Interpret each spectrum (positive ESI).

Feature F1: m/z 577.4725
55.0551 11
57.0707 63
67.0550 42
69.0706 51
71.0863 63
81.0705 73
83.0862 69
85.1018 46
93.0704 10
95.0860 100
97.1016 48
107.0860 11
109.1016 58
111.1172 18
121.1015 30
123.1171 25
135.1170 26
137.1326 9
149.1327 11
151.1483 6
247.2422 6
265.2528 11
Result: Fragments with one fitting formula: 137.1326 C10H17+, 111.1172 C8H15+, 109.1016 C8H13+, 107.0860 C8H11+, 97.1016 C7H13+, 95.0860 C7H11+, 93.0704 C7H9+, 85.1018 C6H13+, 83.0862 C6H11+, 81.0705 C6H9+, 71.0863 C5H11+, 69.0706 C5H9+, 67.0550 C5H7+, 57.0707 C4H9+, 55.0551 C4H7+. Tentative formulas, best first: C38H61N2O2+ 0.20. The spectrum may be mixed. Elutes at 1241 s. CE 27.5.

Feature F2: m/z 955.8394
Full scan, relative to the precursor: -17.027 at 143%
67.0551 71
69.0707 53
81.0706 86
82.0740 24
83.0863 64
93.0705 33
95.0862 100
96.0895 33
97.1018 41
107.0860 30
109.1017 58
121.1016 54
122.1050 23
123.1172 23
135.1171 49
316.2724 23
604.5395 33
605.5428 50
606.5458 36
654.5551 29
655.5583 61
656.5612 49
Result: Fragments with one fitting formula: 109.1017 C8H13+, 107.0860 C8H11+, 97.1018 C7H13+, 95.0862 C7H11+, 93.0705 C7H9+, 83.0863 C6H11+, 81.0706 C6H9+, 69.0707 C5H9+, 67.0551 C5H7+. Elutes at 1249 s. CE 27.5.

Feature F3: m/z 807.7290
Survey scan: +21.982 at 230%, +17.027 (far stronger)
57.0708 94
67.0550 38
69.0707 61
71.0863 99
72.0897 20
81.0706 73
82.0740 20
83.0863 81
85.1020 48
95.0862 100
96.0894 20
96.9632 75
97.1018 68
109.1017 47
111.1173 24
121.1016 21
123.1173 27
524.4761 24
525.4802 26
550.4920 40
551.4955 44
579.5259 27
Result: Fragments with one fitting formula: 111.1173 C8H15+, 109.1017 C8H13+, 97.1018 C7H13+, 95.0862 C7H11+, 85.1020 C6H13+, 83.0863 C6H11+, 81.0706 C6H9+, 71.0863 C5H11+, 69.0707 C5H9+, 67.0550 C5H7+, 57.0708 C4H9+. Elutes at 1244 s. CE 27.5.

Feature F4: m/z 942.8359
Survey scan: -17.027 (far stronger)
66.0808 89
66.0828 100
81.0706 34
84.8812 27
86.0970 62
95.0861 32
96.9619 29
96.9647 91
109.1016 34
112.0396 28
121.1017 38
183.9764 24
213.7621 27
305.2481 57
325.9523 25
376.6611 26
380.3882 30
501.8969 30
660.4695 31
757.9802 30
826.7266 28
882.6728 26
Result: Fragments with one fitting formula: 112.0396 C5H6NO2+, 109.1016 C8H13+, 95.0861 C7H11+, 86.0970 C5H12N+, 81.0706 C6H9+. Commonly read as 86.0970 (leucine or isoleucine immonium), though other structures fit. Elutes at 1233 s. CE 27.5.

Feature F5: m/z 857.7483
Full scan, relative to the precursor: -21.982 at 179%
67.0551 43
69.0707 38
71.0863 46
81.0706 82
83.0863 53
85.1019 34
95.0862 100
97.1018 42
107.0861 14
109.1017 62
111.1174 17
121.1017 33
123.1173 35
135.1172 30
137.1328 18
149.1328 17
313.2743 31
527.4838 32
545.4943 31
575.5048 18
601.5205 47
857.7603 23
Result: Fragments with one fitting formula: 137.1328 C10H17+, 111.1174 C8H15+, 109.1017 C8H13+, 107.0861 C8H11+, 97.1018 C7H13+, 95.0862 C7H11+, 85.1019 C6H13+, 83.0863 C6H11+, 81.0706 C6H9+, 71.0863 C5H11+, 69.0707 C5H9+, 67.0551 C5H7+. Elutes at 1236 s. CE 27.5.

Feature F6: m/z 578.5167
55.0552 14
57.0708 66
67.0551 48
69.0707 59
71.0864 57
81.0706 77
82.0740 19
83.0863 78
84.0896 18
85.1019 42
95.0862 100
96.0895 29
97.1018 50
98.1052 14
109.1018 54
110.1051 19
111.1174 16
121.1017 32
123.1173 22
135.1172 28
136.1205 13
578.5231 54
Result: Tentative formulas, best first: C36H68NO4+ 0.66. Assuming C36H68NO4+: assigned ions: 111.1174 C8H15+, 109.1018 C8H13+, 97.1018 C7H13+, 95.0862 C7H11+, 85.1019 C6H13+, 83.0863 C6H11+, 81.0706 C6H9+, 71.0864 C5H11+, 69.0707 C5H9+, 67.0551 C5H7+, 57.0708 C4H9+, 55.0552 C4H7+. Elutes at 1226 s. CE 27.5.

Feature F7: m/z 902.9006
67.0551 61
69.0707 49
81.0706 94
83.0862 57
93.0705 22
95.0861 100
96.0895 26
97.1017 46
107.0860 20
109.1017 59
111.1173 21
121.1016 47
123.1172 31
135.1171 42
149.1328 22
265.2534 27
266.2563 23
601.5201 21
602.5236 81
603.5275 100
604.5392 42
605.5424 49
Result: Fragments with one fitting formula: 111.1173 C8H15+, 109.1017 C8H13+, 107.0860 C8H11+, 97.1017 C7H13+, 95.0861 C7H11+, 93.0705 C7H9+, 83.0862 C6H11+, 81.0706 C6H9+, 69.0707 C5H9+, 67.0551 C5H7+. The spectrum may be mixed. Elutes at 1238 s. CE 27.5.

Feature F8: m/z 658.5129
53.0383 11 C4H5+
57.0708 22 C4H9+
71.0864 30 C5H11+
87.0448 14 C4H7O2+
89.0604 100 C4H9O2+
89.8764 9
96.9636 39
109.1021 12 C8H13+
118.9710 13
133.0863 76 C6H13O3+
149.1174 14
324.1637 10
371.9064 11
422.3577 12
429.7695 12
565.8423 10
Result: Tentatively C13-Alcohol-10-ethoxylate, CCCCCCCCCCCCCOCCOCCOCCOCCOCCOCCOCCOCCOCCOCCO or a related isomer (C33H68O11, [M+NH4]+). Likely class: Organooxygen compounds. Confidence 0.52. Elutes at 1228 s. CE 27.5.
Ranked candidates for C33H68O11 [M+NH4]+: C13-Alcohol-10-ethoxylate, CCCCCCCCCCCCCOCCOCCOCCOCCOCCOCCOCCOCCOCCOCCO, p=0.31 | CC(C)CCCCCCCCCCOCCOCCOCCOCCOCCOCCOCCOCCOCCOCCO, p=0.05 | something else, p=0.64

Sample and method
Species: Homo sapiens
Instrument: Thermo Q Exactive Orbitrap
Study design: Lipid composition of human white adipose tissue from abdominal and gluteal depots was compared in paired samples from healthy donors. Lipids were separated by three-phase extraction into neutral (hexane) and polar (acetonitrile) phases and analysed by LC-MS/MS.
Run details: material: adipose tissue; extract: hexane phase (neutral lipids); clinical group: healthy; chromatography: Reversed phase; Thermo Accucore C18 (150 x 2.1mm,2.6um); sample source: Gluteal WAT
Data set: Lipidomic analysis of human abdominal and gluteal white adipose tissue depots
